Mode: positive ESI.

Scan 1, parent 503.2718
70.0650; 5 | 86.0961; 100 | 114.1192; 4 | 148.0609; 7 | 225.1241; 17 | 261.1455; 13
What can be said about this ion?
[M+H]+ of C22H38N4O9; a weak lead is CC(C)CC(N)C(=O)NC(CCC(=O)O)C(=O)NC(CCC(=O)O)C(=O)NC(CC(C)C)C(=O)O or something close to it. Likely class: Polypeptides. A better scan would help confirm this. Confidence 0.51. RT 4.2 min.
Possible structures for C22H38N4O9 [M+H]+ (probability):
CC(C)CC(N)C(=O)NC(CCC(=O)O)C(=O)NC(CCC(=O)O)C(=O)NC(CC(C)C)C(=O)O 0.27
other 0.73
Peaks:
225.1241 C11H17N2O3+
148.0609 C5H10NO4+
86.0961 C5H12N+
70.0650 C4H8N+

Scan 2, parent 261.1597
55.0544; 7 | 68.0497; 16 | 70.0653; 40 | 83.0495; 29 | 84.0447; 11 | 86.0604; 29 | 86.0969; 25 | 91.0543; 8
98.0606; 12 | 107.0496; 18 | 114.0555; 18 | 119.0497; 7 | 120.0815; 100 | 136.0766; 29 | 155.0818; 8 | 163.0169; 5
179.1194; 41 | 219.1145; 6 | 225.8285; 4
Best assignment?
Tentative composition C15H21N2O2+. Confidence 0.67. RT 4.2 min.
Peaks:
155.0818 C7H11N2O2+ (C8H10 lost)
120.0815 C8H10N+ (C7H11NO2 lost)
119.0497 C8H7O+ (C7H14N2O lost)
114.0555 C5H8NO2+ (C10H13N lost)
107.0496 C7H7O+ (C8H14N2O lost)
98.0606 C5H8NO+ (C10H13NO lost)
91.0543 C7H7+ (C8H14N2O2 lost)
86.0969 C5H12N+ (C10H9NO2 lost)
86.0604 C4H8NO+ (C11H13NO lost)
84.0447 C4H6NO+ (C11H15NO lost)
83.0495 C5H7O+ (C10H14N2O lost)
70.0653 C4H8N+ (C11H13NO2 lost)
68.0497 C4H6N+ (C11H15NO2 lost)
55.0544 C4H7+

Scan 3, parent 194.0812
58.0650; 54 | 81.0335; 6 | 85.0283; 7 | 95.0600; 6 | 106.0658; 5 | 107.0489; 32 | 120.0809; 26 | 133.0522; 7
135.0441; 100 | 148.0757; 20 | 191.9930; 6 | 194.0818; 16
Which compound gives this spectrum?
Tentatively Phenylacetylglycine, O=C(O)CNC(=O)Cc1ccccc1 (C10H11NO3, [M+H]+). Confidence 0.57. RT 4.2 min.
Possible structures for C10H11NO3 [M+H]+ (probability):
Phenylacetylglycine, O=C(O)CNC(=O)Cc1ccccc1 0.57
N-Formyl-phenylalanine, O=CNC(Cc1ccccc1)C(=O)O 0.08
other 0.35
Peaks:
194.0818 C10H12NO3+ precursor
148.0757 C9H10NO+ (CH2O2 lost)
135.0441 C8H7O2+ (C2H5NO lost)
120.0809 C8H10N+ (C2H2O3 lost)
107.0489 C7H7O+ (C3H5NO2 lost)
106.0658 C7H8N+ (C3H4O3 lost)
85.0283 C4H5O2+ (C6H7NO lost)
81.0335 C5H5O+ (C5H7NO2 lost)
58.0650 C3H8N+ (C7H4O3 lost)

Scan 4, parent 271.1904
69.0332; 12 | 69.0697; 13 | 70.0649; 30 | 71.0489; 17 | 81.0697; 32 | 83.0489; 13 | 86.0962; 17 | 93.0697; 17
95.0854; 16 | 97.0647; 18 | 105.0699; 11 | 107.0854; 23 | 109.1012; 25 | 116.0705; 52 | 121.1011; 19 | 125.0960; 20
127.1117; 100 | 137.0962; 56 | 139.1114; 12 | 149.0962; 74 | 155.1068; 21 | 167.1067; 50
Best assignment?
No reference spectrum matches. Formula: undetermined. Fragments with one fitting formula: 155.1068 C9H15O2+, 139.1114 C9H15O+, 137.0962 C9H13O+, 127.1117 C8H15O+, 125.0960 C8H13O+, 121.1011 C9H13+, 109.1012 C8H13+, 107.0854 C8H11+, 97.0647 C6H9O+, 95.0854 C7H11+, 93.0697 C7H9+, 86.0962 C5H12N+, 83.0489 C5H7O+, 81.0697 C6H9+, 71.0489 C4H7O+, 70.0649 C4H8N+, 69.0697 C5H9+, 69.0332 C4H5O+. Commonly read as 86.0962 (leucine or isoleucine immonium), 70.0649 (proline immonium), though other structures fit. RT 4.2 min.

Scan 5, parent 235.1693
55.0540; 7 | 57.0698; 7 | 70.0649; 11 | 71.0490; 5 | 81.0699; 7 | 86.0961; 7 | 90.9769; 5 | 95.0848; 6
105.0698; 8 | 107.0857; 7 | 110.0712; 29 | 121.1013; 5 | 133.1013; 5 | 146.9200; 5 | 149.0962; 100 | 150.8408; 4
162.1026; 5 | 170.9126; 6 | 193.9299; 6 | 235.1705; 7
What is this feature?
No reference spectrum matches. Formula: undetermined. Fragments with one fitting formula: 162.1026 C9H12N3+, 149.0962 C10H13O+, 133.1013 C10H13+, 107.0857 C8H11+, 105.0698 C8H9+, 86.0961 C5H12N+, 81.0699 C6H9+, 70.0649 C4H8N+, 57.0698 C4H9+, 55.0540 C4H7+. RT 4.2 min.

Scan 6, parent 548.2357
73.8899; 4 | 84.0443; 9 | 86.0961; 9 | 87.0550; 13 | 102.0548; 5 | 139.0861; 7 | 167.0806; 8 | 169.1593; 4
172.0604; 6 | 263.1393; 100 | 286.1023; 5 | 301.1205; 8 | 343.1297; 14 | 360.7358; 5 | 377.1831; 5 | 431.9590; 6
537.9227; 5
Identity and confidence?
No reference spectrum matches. Ranked ion formulas (unconfirmed): C25H34N5O9+ (score 0.10, explains 83%). Fragments with one fitting formula: 172.0604 C7H10NO4+, 87.0550 C3H7N2O+, 86.0961 C5H12N+, 84.0443 C4H6NO+. RT 4.3 min.

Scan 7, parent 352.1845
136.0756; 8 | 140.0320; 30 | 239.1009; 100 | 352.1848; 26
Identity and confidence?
Tentative composition C15H27N3NaO5+. Confidence 0.83. RT 4.3 min.
Peaks:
352.1848 C15H27N3NaO5+ precursor
239.1009 C9H16N2NaO4+ (C6H11NO lost)
140.0320 C4H7NNaO3+
136.0756 C8H10NO+

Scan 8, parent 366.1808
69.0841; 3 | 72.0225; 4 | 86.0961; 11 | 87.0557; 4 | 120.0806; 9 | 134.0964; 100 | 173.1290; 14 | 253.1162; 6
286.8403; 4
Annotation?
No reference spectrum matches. Ranked ion formulas (unconfirmed): C21H24N3O3+ (score 0.22, explains 73%). Fragments with one fitting formula: 173.1290 C8H17N2O2+, 134.0964 C9H12N+, 120.0806 C8H10N+, 86.0961 C5H12N+. RT 4.4 min.

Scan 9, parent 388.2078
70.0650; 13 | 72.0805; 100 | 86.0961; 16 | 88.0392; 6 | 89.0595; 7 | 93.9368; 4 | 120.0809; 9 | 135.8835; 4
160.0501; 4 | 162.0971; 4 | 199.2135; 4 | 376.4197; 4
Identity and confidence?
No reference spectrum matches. Ranked ion formulas (unconfirmed): C17H30N3O7+ (score 0.72, explains 73%). Top candidate: [M+H]+ of C17H29N3O7. If C17H30N3O7+: assigned ions: 160.0501 C8H6N3O+, 120.0809 C8H10N+, 89.0595 C4H9O2+, 88.0392 C3H6NO2+, 86.0961 C5H12N+, 72.0805 C4H10N+, 70.0650 C4H8N+. RT 4.4 min.

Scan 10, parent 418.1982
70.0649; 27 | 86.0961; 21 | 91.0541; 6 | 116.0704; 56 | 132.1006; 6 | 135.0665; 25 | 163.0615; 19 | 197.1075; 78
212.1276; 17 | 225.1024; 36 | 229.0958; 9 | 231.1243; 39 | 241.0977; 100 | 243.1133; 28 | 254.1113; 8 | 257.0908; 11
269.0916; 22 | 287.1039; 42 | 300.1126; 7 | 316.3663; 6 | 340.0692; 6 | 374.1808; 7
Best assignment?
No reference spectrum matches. Formula: undetermined. Fragments with one fitting formula: 135.0665 C6H7N4+, 116.0704 C5H10NO2+, 91.0541 C7H7+, 86.0961 C5H12N+, 70.0649 C4H8N+. Commonly read as 86.0961 (leucine or isoleucine immonium), 70.0649 (proline immonium), though other structures fit. RT 4.5 min.

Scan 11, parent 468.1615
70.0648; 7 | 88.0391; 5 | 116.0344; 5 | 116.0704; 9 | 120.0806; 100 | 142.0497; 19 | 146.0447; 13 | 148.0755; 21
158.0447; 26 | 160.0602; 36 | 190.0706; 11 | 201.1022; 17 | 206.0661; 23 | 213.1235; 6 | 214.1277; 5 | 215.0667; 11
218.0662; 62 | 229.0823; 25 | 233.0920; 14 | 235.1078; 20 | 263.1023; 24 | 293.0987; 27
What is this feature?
Tentative composition C20H26N3O10+. Confidence 0.81. RT 4.6 min.
Peaks:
293.0987 C10H17N2O8+ (C10H9NO2 lost)
263.1023 C13H15N2O4+
235.1078 C12H15N2O3+
233.0920 C12H13N2O3+
229.0823 C9H13N2O5+
218.0662 C8H12NO6+
215.0667 C8H11N2O5+
213.1235 C10H17N2O3+
206.0661 C7H12NO6+
201.1022 C12H13N2O+
190.0706 C7H12NO5+
160.0602 C6H10NO4+
158.0447 C6H8NO4+
148.0755 C9H10NO+
146.0447 C5H8NO4+
142.0497 C6H8NO3+
120.0806 C8H10N+
116.0704 C5H10NO2+
116.0344 C4H6NO3+
88.0391 C3H6NO2+
70.0648 C4H8N+

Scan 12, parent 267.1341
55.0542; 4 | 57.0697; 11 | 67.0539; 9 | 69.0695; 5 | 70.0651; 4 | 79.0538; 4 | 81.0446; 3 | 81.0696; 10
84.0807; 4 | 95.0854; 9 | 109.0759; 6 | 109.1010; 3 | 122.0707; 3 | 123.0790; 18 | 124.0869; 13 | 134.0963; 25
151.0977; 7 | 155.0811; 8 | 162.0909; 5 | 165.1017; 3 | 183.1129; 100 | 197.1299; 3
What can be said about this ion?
Tentative composition C13H19N2O4+. Another ion of the same compound would help confirm this. Confidence 0.57. RT 4.6 min.
Peaks:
183.1129 C9H15N2O2+ (C4H4O2 lost)
162.0909 C10H12NO+ (C3H7NO3 lost)
155.0811 C7H11N2O2+ (C6H8O2 lost)
134.0963 C9H12N+ (C4H7NO4 lost)
109.0759 C6H9N2+ (C7H10O4 lost)
95.0854 C7H11+ (C6H8N2O4 lost)
84.0807 C5H10N+ (C8H9NO4 lost)
81.0696 C6H9+ (C7H10N2O4 lost)
70.0651 C4H8N+ (C9H11NO4 lost)
69.0695 C5H9+ (C8H10N2O4 lost)
67.0539 C5H7+
57.0697 C4H9+

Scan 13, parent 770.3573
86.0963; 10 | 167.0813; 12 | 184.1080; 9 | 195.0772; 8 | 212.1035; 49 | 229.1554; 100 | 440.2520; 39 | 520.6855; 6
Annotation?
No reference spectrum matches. Formula: undetermined. Fragments with one fitting formula: 167.0813 C8H11N2O2+, 86.0963 C5H12N+. RT 4.6 min.

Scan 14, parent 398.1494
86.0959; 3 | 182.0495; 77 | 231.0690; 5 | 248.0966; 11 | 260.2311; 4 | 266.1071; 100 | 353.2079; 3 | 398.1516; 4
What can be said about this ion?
Likely 2-Methylthioribosyl-trans-zeatin, CSc1nc(NCC=C(C)CO)c2ncn(C3OC(CO)C(O)C3O)c2n1 (C16H23N5O5S, [M+H]+). Confidence 0.71. RT 4.7 min.
Possible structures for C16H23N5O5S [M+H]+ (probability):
2-Methylthioribosyl-trans-zeatin, CSc1nc(NCC=C(C)CO)c2ncn(C3OC(CO)C(O)C3O)c2n1 0.71
other 0.29
Peaks:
398.1516 C16H24N5O5S+ precursor
266.1071 C11H16N5OS+ (piece *n1cnc2c(NCC=C(C)CO)nc(SC)nc21)
248.0966 C11H14N5S+ (C5H10O5 lost)
182.0495 C6H8N5S+

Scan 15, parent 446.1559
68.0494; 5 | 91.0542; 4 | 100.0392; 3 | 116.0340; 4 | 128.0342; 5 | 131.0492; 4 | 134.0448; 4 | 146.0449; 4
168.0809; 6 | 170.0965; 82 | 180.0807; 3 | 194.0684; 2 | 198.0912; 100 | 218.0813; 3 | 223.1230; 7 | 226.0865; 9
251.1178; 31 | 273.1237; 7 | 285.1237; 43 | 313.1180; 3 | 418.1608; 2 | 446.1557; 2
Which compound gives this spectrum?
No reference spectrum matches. Ranked ion formulas (unconfirmed): C21H24N3O8+ (score 0.75, explains 100%). Top candidate: [M+H]+ of C21H23N3O8. If C21H24N3O8+: main product ions: 285.1237 C16H17N2O3+, 273.1237 C15H17N2O3+, 251.1178 C16H15N2O+, 226.0865 C14H12NO2+, 223.1230 C15H15N2+, 198.0912 C13H12NO+, 170.0965 C12H12N+, 168.0809 C12H10N+, 146.0449 C5H8NO4+, 128.0342 C5H6NO3+, 116.0340 C4H6NO3+, 68.0494 C4H6N+. RT 4.7 min.

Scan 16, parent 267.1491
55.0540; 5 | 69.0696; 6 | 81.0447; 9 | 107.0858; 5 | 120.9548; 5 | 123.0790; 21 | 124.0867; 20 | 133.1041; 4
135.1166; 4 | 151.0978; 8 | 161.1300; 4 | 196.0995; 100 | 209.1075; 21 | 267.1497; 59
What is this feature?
Tentative composition C17H19N2O+. Confidence 0.61. RT 4.7 min.
Peaks:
267.1497 C17H19N2O+ precursor
209.1075 C14H13N2+ (C3H6O lost)
196.0995 C13H12N2+•
135.1166 C10H15+ (C7H4N2O lost)
107.0858 C8H11+ (C9H8N2O lost)
81.0447 C4H5N2+ (C13H14O lost)
69.0696 C5H9+ (C12H10N2O lost)
55.0540 C4H7+

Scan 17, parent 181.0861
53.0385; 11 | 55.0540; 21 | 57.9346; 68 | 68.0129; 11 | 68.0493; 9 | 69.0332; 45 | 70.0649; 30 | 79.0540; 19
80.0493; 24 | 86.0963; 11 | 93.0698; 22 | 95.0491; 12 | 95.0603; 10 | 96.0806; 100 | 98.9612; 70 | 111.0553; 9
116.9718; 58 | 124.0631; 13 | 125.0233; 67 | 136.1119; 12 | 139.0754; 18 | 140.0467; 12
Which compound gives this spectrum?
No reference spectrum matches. Formula: undetermined. Neutral losses: C2H2O to 139.0754, C4H8 to 125.0233. Fragments with one fitting formula: 139.0754 C8H11O2+, 125.0233 C6H5O3+, 111.0553 C5H7N2O+, 95.0491 C6H7O+, 93.0698 C7H9+, 79.0540 C6H7+, 70.0649 C4H8N+, 69.0332 C4H5O+, 55.0540 C4H7+, 53.0385 C4H5+. Commonly read as 70.0649 (proline immonium), though other structures fit. RT 4.7 min.

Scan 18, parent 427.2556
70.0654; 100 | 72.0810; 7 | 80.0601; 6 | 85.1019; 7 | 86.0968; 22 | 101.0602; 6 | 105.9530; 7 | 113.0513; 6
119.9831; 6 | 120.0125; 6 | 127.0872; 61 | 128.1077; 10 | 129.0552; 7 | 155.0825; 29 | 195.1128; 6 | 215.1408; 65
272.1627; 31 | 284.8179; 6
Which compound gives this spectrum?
Likely formula C20H34N4O6 ([M+H]+, ion C20H35N4O6+). Confidence 0.84. RT 4.8 min.
Possible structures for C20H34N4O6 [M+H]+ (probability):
CC(=O)NC(CC(C)C)C(=O)NCC(=O)N1CCCC1C(=O)NC(C(=O)O)C(C)C (in silico) 0.12
other 0.88
Peaks:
215.1408 C13H17N3+•
195.1128 C10H15N2O2+
129.0552 C6H9O3+
128.1077 C7H14NO+
127.0872 C6H11N2O+
101.0602 C5H9O2+
86.0968 C5H12N+
85.1019 C6H13+
72.0810 C4H10N+
70.0654 C4H8N+

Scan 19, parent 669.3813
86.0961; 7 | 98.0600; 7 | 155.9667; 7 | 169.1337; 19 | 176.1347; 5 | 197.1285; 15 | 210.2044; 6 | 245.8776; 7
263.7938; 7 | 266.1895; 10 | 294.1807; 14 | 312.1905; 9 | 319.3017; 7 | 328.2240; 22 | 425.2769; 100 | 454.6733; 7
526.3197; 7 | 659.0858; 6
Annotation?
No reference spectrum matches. Formula: undetermined. Fragments with one fitting formula: 169.1337 C9H17N2O+, 98.0600 C5H8NO+, 86.0961 C5H12N+. RT 4.8 min.

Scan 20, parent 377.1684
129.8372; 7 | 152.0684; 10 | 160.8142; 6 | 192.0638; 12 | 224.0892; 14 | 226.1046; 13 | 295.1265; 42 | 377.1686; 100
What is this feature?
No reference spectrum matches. Ranked ion formulas (unconfirmed): C17H26N2NaO6+ (score 0.18, explains 81%). RT 4.8 min.

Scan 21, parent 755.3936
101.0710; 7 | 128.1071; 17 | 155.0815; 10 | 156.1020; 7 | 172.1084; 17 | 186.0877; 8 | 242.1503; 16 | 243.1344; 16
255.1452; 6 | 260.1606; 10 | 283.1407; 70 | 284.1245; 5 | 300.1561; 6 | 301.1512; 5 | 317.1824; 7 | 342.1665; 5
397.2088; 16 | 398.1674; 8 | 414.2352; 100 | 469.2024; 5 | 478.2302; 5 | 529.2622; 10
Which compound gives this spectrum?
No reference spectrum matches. Formula: undetermined. Fragments with one fitting formula: 156.1020 C8H14NO2+, 155.0815 C7H11N2O2+, 128.1071 C7H14NO+, 101.0710 C4H9N2O+. RT 4.8 min.

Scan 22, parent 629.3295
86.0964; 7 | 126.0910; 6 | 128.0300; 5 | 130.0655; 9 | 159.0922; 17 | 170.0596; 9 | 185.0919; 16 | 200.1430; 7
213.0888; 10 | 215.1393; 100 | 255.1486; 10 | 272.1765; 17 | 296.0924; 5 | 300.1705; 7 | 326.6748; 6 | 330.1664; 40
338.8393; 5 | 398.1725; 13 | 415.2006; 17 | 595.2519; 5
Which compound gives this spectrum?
Tentative composition C31H45N6O8+. Confidence 0.51. RT 4.8 min.
Peaks:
398.1725 C23H26O6+•
330.1664 C14H24N3O6+
300.1705 C17H22N3O2+
272.1765 C16H22N3O+
255.1486 C16H19N2O+
215.1393 C10H19N2O3+
213.0888 C10H9N6+
200.1430 C14H18N+
185.0919 C8H13N2O3+
170.0596 C11H8NO+
159.0922 C10H11N2+
130.0655 C9H8N+
126.0910 C7H12NO+
86.0964 C5H12N+

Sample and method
Species: Amycolatopsis japonicum
Instrument: Orbitrap ID-X
Preparation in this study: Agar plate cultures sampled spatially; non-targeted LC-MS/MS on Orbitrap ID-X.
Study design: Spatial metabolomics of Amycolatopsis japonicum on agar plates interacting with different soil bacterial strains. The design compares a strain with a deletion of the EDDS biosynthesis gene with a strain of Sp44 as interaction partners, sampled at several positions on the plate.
Run details: setting: agar plate
Dataset: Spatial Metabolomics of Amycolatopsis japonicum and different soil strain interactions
